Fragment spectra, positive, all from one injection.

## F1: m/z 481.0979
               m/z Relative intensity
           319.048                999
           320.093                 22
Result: Ion formula probably C21H21O13+. This scan alone may not settle the call. tR 30.7 min. Energy setting: 35.

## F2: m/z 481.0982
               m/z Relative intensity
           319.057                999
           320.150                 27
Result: Tentatively Quercetagitrin, O=c1c(O)c(-c2ccc(O)c(O)c2)oc2cc(OC3OC(CO)C(O)C(O)C3O)c(O)c(O)c12 or a related isomer (C21H20O13, [M+H]+). Class: Flavonoids. This scan alone may not settle the call. Confidence 0.60. tR 30.6 min. Energy setting: 35.
Candidates for C21H20O13 [M+H]+, with the chance of each: Gossypin, O=c1c(O)c(-c2ccc(O)c(O)c2)oc2c(OC3OC(CO)C(O)C(O)C3O)c(O)cc(O)c12 (0.16); Quercetagitrin, O=c1c(O)c(-c2ccc(O)c(O)c2)oc2cc(OC3OC(CO)C(O)C(O)C3O)c(O)c(O)c12 (0.03); other (0.81)
Peak assignments: 319.057 C19H11O5+ (C2H10O8 lost)

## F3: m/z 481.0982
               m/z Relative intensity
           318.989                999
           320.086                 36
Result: Ion formula probably C21H21O13+. This scan alone may not settle the call. Much of the strong signal is not assigned to this ion. tR 30.6 min. Energy setting: 35.

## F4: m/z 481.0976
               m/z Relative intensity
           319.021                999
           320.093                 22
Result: Tentatively Quercetagitrin, O=c1c(O)c(-c2ccc(O)c(O)c2)oc2cc(OC3OC(CO)C(O)C(O)C3O)c(O)c(O)c12 or a related isomer (C21H20O13, [M+H]+). This scan alone may not settle the call. Confidence 0.60. tR 30.7 min. Energy setting: 35.
Candidates for C21H20O13 [M+H]+, with the chance of each: Gossypin, O=c1c(O)c(-c2ccc(O)c(O)c2)oc2c(OC3OC(CO)C(O)C(O)C3O)c(O)cc(O)c12 (0.16); Quercetagitrin, O=c1c(O)c(-c2ccc(O)c(O)c2)oc2cc(OC3OC(CO)C(O)C(O)C3O)c(O)c(O)c12 (0.03); other (0.81)

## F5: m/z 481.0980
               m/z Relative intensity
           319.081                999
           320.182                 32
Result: Tentatively Quercetagitrin, O=c1c(O)c(-c2ccc(O)c(O)c2)oc2cc(OC3OC(CO)C(O)C(O)C3O)c(O)c(O)c12 or a related isomer (C21H20O13, [M+H]+). Class: Flavonoids. This scan alone may not settle the call. Confidence 0.60. tR 30.6 min. Energy setting: 35.
Candidates for C21H20O13 [M+H]+, with the chance of each: Gossypin, O=c1c(O)c(-c2ccc(O)c(O)c2)oc2c(OC3OC(CO)C(O)C(O)C3O)c(O)cc(O)c12 (0.16); Quercetagitrin, O=c1c(O)c(-c2ccc(O)c(O)c2)oc2cc(OC3OC(CO)C(O)C(O)C3O)c(O)c(O)c12 (0.03); other (0.81)
Peak assignments: 319.081 C16H15O7+ (C5H6O6 lost)

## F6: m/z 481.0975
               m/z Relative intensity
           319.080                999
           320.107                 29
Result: Tentatively Quercetagitrin, O=c1c(O)c(-c2ccc(O)c(O)c2)oc2cc(OC3OC(CO)C(O)C(O)C3O)c(O)c(O)c12 or a related isomer (C21H20O13, [M+H]+). Class: Flavonoids. This scan alone may not settle the call. Confidence 0.60. tR 30.7 min. Energy setting: 35.
Candidates for C21H20O13 [M+H]+, with the chance of each: Gossypin, O=c1c(O)c(-c2ccc(O)c(O)c2)oc2c(OC3OC(CO)C(O)C(O)C3O)c(O)cc(O)c12 (0.16); Quercetagitrin, O=c1c(O)c(-c2ccc(O)c(O)c2)oc2cc(OC3OC(CO)C(O)C(O)C3O)c(O)c(O)c12 (0.03); other (0.81)
Peak assignments: 319.080 C16H15O7+ (C5H6O6 lost)

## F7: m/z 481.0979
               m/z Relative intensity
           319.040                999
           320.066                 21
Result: Ion formula C21H21O13+; adduct and structure open. Much of the strong signal is not assigned to this ion. tR 30.6 min. Energy setting: 35.

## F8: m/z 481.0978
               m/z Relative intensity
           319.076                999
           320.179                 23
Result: Ion formula probably C21H21O13+. This scan alone may not settle the call. Much of the strong signal is not assigned to this ion. tR 30.6 min. Energy setting: 35.

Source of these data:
Listed for the study as a whole: Lotus japonicus, blank sample
Acquired on: LTQ-FT (Thermo Fisher Scientific)
Sample metadata: ecotype: MG-20; organism: Lotus japonicus; tissue: flower
Title: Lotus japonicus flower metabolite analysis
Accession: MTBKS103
